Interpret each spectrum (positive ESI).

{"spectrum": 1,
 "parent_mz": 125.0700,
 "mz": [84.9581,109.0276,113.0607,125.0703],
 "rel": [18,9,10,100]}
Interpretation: Best ion formula, uncertain: C6H9N2O+. This scan alone may not settle the call. RT 779 s.

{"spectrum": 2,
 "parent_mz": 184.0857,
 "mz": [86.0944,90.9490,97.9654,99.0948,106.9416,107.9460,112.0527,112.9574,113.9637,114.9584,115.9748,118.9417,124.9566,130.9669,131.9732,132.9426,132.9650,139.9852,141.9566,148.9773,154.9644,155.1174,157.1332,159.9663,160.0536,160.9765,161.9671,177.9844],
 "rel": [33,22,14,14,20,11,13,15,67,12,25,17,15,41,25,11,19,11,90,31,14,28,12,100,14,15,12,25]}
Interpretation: Likely inorganic or metal-containing ion. This scan alone may not settle the call. RT 629 s.

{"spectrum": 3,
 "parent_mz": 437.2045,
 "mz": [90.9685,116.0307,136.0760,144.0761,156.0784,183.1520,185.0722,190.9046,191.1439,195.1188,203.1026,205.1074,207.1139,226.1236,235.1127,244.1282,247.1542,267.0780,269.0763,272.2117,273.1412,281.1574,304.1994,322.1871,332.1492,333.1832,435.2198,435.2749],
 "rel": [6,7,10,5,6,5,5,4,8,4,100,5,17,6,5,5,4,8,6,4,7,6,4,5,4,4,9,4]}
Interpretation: Ion C20H29N4O7+, likely [M+H]+ of C20H28N4O7; structure open. This scan alone may not settle the call. RT 512 s.
Structure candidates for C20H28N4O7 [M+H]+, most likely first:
  CC(N)C(=O)NC(Cc1ccc(O)cc1)C(=O)N1CCCC1C(=O)NC(CO)C(=O)O (in silico) 0.15
  something else 0.85
Assigned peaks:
  333.1832: C18H25N2O4+
  332.1492: C18H22NO5+
  269.0763: C11H13N2O6+
  244.1282: C10H18N3O4+
  235.1127: C17H15O+
  226.1236: C15H16NO+
  207.1139: C11H15N2O2+
  203.1026: C8H15N2O4+
  191.1439: C13H19O+
  185.0722: C11H9N2O+
  144.0761: C5H10N3O2+
  136.0760: C8H10NO+

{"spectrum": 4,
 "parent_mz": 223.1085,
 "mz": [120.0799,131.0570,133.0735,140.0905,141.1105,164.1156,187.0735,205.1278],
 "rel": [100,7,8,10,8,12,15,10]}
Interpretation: Best ion formula, uncertain: C11H15N2O3+. RT 565 s.
Structure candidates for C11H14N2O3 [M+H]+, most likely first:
  Glycyl-phenylalanine, NCC(=O)NC(Cc1ccccc1)C(=O)O 0.32
  something else 0.68
Assigned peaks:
  120.0799: C8H10N+

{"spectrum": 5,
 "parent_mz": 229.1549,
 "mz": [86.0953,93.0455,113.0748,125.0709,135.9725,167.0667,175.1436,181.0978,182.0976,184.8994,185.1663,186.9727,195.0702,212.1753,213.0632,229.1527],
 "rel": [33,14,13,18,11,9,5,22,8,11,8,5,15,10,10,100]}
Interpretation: Best ion formula, uncertain: C11H21N2O3+. Another ion of the same compound would help confirm this. RT 545 s.
Assigned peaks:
  229.1527: precursor
  185.1663: C10H21N2O+
  181.0978: C9H13N2O2+
  175.1436: C8H19N2O2+
  125.0709: C6H9N2O+
  93.0455: C5H5N2+
  86.0953: C5H12N+

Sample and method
Species: Klebsiella pneumoniae
Mass spectrometer: maXis 4G
Material: culture supernatant
Medium: tryptic soy broth
Extract: solid-phase extraction, methanol eluate
Dataset: AMG Bloom Attack
MassIVE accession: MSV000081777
